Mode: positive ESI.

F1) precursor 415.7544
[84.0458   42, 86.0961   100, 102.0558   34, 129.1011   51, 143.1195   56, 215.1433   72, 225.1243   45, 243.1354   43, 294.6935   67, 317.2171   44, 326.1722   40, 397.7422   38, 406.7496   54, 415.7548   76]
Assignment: Losses from the precursor: H2O to 397.7422. Small ions: 102.0558 C4H8NO2+, 86.0961 C5H12N+, 84.0458 C4H6NO+. Possible markers: 86.0961 (leucine or isoleucine immonium), 84.0458 (glutamate or glutamine fragment). Retention time: 2.9 min.

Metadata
Source: Mus musculus
Mass spectrometer: maXis
Preparation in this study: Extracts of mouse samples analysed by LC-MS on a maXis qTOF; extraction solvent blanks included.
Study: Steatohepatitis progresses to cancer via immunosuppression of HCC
